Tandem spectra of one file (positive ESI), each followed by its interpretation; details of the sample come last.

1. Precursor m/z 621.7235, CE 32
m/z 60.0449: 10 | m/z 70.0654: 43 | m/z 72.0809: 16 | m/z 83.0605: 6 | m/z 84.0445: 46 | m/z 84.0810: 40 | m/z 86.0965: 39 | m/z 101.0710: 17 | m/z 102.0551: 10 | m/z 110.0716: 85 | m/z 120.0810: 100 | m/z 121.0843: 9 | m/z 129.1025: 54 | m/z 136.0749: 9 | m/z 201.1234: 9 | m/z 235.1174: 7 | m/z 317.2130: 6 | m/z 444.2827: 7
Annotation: Small ions: 129.1025 C6H13N2O+, 120.0810 C8H10N+, 110.0716 C5H8N3+, 102.0551 C4H8NO2+, 101.0710 C4H9N2O+, 86.0965 C5H12N+, 84.0810 C5H10N+, 84.0445 C4H6NO+, 83.0605 C4H7N2+, 72.0809 C4H10N+, 70.0654 C4H8N+, 60.0449 C2H6NO+. Often a marker: 120.0810 (phenylalanine immonium), 110.0716 (histidine immonium), 86.0965 (leucine or isoleucine immonium); isomers are possible. The spectrum may be mixed. Retention time: 8.1 min.

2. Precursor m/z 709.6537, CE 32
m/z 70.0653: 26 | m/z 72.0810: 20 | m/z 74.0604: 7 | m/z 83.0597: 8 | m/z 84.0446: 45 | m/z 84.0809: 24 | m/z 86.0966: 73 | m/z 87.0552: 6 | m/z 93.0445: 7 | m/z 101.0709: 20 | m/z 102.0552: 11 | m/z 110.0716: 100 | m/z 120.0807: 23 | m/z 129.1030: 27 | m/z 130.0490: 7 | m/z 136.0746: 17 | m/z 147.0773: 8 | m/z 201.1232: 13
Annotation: Small ions: 129.1030 C6H13N2O+, 120.0807 C8H10N+, 110.0716 C5H8N3+, 102.0552 C4H8NO2+, 101.0709 C4H9N2O+, 93.0445 C5H5N2+, 87.0552 C3H7N2O+, 86.0966 C5H12N+, 84.0809 C5H10N+, 84.0446 C4H6NO+, 74.0604 C3H8NO+, 72.0810 C4H10N+, 70.0653 C4H8N+. Often a marker: 120.0807 (phenylalanine immonium), 110.0716 (histidine immonium), 86.0966 (leucine or isoleucine immonium); isomers are possible. Retention time: 8.1 min.

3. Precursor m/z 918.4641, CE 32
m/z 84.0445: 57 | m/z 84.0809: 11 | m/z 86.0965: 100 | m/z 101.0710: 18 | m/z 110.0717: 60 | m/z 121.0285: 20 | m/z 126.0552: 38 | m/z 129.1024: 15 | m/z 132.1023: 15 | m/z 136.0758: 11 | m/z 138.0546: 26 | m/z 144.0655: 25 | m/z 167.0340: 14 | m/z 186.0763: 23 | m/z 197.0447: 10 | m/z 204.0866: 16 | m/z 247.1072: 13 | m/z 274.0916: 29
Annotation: Small ions: 144.0655 C6H10NO3+, 136.0758 C8H10NO+, 132.1023 C6H14NO2+, 129.1024 C6H13N2O+, 126.0552 C6H8NO2+, 110.0717 C5H8N3+, 101.0710 C4H9N2O+, 86.0965 C5H12N+, 84.0809 C5H10N+, 84.0445 C4H6NO+. Often a marker: 110.0717 (histidine immonium), 86.0965 (leucine or isoleucine immonium), 84.0445 (glutamate or glutamine fragment); isomers are possible. Retention time: 8.1 min.

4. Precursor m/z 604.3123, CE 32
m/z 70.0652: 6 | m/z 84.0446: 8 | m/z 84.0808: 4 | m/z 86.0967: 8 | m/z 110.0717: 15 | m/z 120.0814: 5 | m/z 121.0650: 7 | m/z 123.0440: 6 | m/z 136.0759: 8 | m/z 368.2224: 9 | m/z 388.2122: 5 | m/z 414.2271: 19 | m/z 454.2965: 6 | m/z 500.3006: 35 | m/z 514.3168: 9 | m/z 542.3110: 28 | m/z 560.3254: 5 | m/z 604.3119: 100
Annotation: Candidate ion formulas, none certain: C33H42N5O6+, score 0.11. Small ions: 136.0759 C8H10NO+, 123.0440 C7H7O2+, 121.0650 C8H9O+, 120.0814 C8H10N+, 110.0717 C5H8N3+, 86.0967 C5H12N+, 84.0808 C5H10N+, 84.0446 C4H6NO+, 70.0652 C4H8N+. Often a marker: 136.0759 (tyrosine immonium), 110.0717 (histidine immonium), 86.0967 (leucine or isoleucine immonium); isomers are possible. Retention time: 8.1 min.

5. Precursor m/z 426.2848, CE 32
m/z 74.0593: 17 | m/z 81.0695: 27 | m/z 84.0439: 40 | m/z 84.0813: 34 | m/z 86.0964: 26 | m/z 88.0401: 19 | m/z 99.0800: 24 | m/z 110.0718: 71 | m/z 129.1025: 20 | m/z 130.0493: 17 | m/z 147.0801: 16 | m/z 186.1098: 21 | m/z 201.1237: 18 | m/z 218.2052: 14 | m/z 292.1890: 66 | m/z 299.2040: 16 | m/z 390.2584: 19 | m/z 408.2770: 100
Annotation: Tentative composition C23H40NO6+. Retention time: 8.1 min.
Peak formulas, by exact mass: 74.0593 C3H8NO+ | 81.0695 C6H9+ | 84.0439 C4H6NO+ | 84.0813 C5H10N+ | 86.0964 C5H12N+ | 88.0401 C3H6NO2+ | 99.0800 C6H11O+ | 130.0493 C5H8NO3+ | 147.0801 C10H11O+
Ranked candidates for C23H39NO6 [M+H]+: 0.16 Prostaglandin E2 serinol amide, CCCCCC(O)C=CC1C(O)CC(=O)C1CC=CCCCC(=O)NC(CO)CO | 0.06 PGD2-dihydroxypropanylamine, CCCCCC(O)C=CC1C(=O)CC(O)C1CC=CCCCC(=O)NC(CO)CO | 0.78 not listed

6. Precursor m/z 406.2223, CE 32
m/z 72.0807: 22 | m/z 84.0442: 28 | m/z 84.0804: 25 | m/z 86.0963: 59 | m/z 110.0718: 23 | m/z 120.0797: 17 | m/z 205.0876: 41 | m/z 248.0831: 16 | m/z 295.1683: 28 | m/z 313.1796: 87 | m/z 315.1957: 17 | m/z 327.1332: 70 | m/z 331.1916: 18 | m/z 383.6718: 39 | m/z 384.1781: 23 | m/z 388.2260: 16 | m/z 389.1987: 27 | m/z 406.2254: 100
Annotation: Small ions: 110.0718 C5H8N3+, 86.0963 C5H12N+, 84.0804 C5H10N+, 84.0442 C4H6NO+, 72.0807 C4H10N+. Often a marker: 110.0718 (histidine immonium), 86.0963 (leucine or isoleucine immonium), 84.0804 (lysine or pipecolate immonium); isomers are possible. The spectrum may be mixed. Retention time: 8.1 min.

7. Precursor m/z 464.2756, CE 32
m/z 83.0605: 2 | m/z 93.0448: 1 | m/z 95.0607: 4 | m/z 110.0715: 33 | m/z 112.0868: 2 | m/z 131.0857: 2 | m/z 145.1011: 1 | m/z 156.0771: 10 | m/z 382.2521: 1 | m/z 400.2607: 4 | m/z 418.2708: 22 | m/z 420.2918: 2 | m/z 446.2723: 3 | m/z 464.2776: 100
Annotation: C24H38N3O6+; most likely C24H37N3O6 as [M+H]+. No structure assigned. Likely class: Carboxylic acids and derivatives. Retention time: 8.1 min.
Peak formulas, by exact mass: 83.0605 C4H7N2+ | 95.0607 C5H7N2+ | 110.0715 C5H8N3+ | 112.0868 C5H10N3+ | 131.0857 C10H11+ | 156.0771 C6H10N3O2+ | 400.2607 C23H34N3O3+ loss of CH2O2 + H2O | 418.2708 C23H36N3O4+ loss of CH2O2 | 464.2776 C24H38N3O6+ (precursor)

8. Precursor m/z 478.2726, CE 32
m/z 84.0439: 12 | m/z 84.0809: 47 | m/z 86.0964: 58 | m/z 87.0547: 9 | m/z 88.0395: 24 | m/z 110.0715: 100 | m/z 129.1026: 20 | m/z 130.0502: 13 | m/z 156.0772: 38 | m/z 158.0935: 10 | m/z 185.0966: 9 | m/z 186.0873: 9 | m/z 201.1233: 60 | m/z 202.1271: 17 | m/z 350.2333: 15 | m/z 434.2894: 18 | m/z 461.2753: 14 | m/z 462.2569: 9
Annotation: Small ions: 156.0772 C6H10N3O2+, 130.0502 C5H8NO3+, 129.1026 C6H13N2O+, 110.0715 C5H8N3+, 88.0395 C3H6NO2+, 86.0964 C5H12N+, 84.0809 C5H10N+. Often a marker: 110.0715 (histidine immonium), 86.0964 (leucine or isoleucine immonium), 84.0809 (lysine or pipecolate immonium); isomers are possible. Retention time: 8.2 min.

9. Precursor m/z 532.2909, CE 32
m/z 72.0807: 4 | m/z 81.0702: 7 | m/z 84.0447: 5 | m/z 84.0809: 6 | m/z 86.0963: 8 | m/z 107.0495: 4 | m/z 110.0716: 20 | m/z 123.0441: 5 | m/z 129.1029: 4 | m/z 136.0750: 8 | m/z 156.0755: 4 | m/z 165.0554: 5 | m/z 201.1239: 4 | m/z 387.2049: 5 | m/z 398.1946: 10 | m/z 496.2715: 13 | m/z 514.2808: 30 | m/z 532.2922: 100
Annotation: Tentative composition C29H42NO8+. The spectrum may be mixed. Retention time: 8.2 min.
Peak formulas, by exact mass: 72.0807 C4H10N+ | 81.0702 C6H9+ | 84.0447 C4H6NO+ | 84.0809 C5H10N+ | 86.0963 C5H12N+ | 107.0495 C7H7O+ | 123.0441 C7H7O2+ | 136.0750 C8H10NO+ | 165.0554 C9H9O3+ | 387.2049 C22H29NO5+• | 398.1946 C20H30O8+• | 496.2715 C29H38NO6+ loss of 2 H2O | 514.2808 C29H40NO7+ loss of H2O | 532.2922 C29H42NO8+ (precursor)

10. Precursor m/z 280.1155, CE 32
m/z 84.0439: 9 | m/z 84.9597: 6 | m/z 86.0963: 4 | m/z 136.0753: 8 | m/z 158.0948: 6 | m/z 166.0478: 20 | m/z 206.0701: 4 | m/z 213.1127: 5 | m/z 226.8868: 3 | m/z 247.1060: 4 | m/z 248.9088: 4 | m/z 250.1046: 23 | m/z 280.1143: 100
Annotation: Tentative composition C12H19NNaO5+. The spectrum may be mixed. Retention time: 8.2 min.
Peak formulas, by exact mass: 84.0439 C4H6NO+ | 86.0963 C5H12N+ | 136.0753 C8H10NO+ | 158.0948 C9H13NNa+ | 166.0478 C6H9NNaO3+ | 213.1127 C11H17O4+ loss of CH2NNaO | 250.1046 C11H17NNaO4+ loss of CH2O | 280.1143 C12H19NNaO5+ (precursor)

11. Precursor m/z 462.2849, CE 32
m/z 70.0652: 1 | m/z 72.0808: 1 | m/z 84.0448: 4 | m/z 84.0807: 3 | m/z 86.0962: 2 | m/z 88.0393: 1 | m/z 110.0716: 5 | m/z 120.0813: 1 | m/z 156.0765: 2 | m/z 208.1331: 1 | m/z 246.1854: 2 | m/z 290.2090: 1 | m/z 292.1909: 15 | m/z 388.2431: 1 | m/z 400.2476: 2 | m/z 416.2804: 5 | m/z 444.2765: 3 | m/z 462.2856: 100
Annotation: Tentative composition C26H40NO6+. Retention time: 8.2 min.
Peak formulas, by exact mass: 70.0652 C4H8N+ | 72.0808 C4H10N+ | 84.0448 C4H6NO+ | 84.0807 C5H10N+ | 86.0962 C5H12N+ | 88.0393 C3H6NO2+ | 120.0813 C8H10N+ | 208.1331 C12H18NO2+ | 246.1854 C16H24NO+ | 292.1909 C17H26NO3+ | 400.2476 C24H34NO4+ loss of C2H6O2 | 416.2804 C25H38NO4+ loss of CH2O2 | 444.2765 C26H38NO5+ loss of H2O | 462.2856 C26H40NO6+ (precursor)

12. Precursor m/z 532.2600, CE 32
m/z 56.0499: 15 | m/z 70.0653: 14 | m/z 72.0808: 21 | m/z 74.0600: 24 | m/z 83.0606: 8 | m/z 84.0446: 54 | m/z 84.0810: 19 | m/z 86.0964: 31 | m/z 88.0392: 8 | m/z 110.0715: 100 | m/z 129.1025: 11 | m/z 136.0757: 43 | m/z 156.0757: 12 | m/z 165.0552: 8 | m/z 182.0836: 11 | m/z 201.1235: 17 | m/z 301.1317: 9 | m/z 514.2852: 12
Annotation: Candidate ion formulas, none certain: C34H34N3O3+, score 0.41. Small ions: 136.0757 C8H10NO+, 129.1025 C6H13N2O+, 110.0715 C5H8N3+, 88.0392 C3H6NO2+, 86.0964 C5H12N+, 84.0810 C5H10N+, 84.0446 C4H6NO+, 83.0606 C4H7N2+, 74.0600 C3H8NO+, 72.0808 C4H10N+, 70.0653 C4H8N+, 56.0499 C3H6N+. Often a marker: 136.0757 (tyrosine immonium), 110.0715 (histidine immonium), 86.0964 (leucine or isoleucine immonium); isomers are possible. The spectrum may be mixed. Retention time: 8.2 min.

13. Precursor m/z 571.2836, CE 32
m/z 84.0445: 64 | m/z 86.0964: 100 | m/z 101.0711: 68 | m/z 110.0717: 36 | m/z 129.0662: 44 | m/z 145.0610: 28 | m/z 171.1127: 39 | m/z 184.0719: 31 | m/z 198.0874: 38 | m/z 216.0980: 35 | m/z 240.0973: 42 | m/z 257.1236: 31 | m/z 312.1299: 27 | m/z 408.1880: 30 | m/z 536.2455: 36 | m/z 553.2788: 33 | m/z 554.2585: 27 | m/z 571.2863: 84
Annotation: Candidate ion formulas, none certain: C23H39N8O9+, score 0.24; C22H43N4O13+, score 0.16. Neutral losses: NH3 to 554.2585, H2O + NH3 to 536.2455. Small ions: 171.1127 C8H15N2O2+, 145.0610 C5H9N2O3+, 129.0662 C5H9N2O2+, 110.0717 C5H8N3+, 101.0711 C4H9N2O+, 86.0964 C5H12N+, 84.0445 C4H6NO+. Often a marker: 110.0717 (histidine immonium), 84.0445 (glutamate or glutamine fragment); isomers are possible. Retention time: 8.2 min.

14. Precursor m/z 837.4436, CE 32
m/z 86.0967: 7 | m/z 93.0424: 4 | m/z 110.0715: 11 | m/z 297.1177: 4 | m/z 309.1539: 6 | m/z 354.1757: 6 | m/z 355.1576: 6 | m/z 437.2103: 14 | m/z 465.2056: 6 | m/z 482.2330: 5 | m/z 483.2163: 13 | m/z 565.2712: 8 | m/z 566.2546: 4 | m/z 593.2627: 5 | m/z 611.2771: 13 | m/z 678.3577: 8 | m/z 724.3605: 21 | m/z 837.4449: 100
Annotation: C35H62N10NaO12+; most likely C35H62N10O12 as [M+Na]+. No structure assigned. Another ion of the same compound would help confirm this. Retention time: 8.2 min.
Peak formulas, by exact mass: 86.0967 C5H12N+ | 93.0424 C3H6N2Na+ | 110.0715 C5H8N3+ | 837.4449 C35H62N10NaO12+ (precursor)

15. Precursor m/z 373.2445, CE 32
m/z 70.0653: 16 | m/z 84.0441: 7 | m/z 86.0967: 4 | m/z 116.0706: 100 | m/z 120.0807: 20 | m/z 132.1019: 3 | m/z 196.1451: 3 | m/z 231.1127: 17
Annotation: Tentative composition C17H33N4O5+. Likely class: Carboxylic acids and derivatives. Retention time: 8.3 min.
Peak formulas, by exact mass: 70.0653 C4H8N+ | 84.0441 C4H6NO+ | 86.0967 C5H12N+ | 116.0706 C5H10NO2+ | 120.0807 C8H10N+

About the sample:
Source: Homo sapiens
Mass spectrometer: Thermo Q Exactive HF-X Orbitrap
Preparation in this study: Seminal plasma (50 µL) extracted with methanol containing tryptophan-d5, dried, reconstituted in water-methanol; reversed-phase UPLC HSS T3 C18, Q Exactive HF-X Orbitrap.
Clinical group: low semen quality
Birth outcome: Not-live birth
Material: seminal plasma
Sample: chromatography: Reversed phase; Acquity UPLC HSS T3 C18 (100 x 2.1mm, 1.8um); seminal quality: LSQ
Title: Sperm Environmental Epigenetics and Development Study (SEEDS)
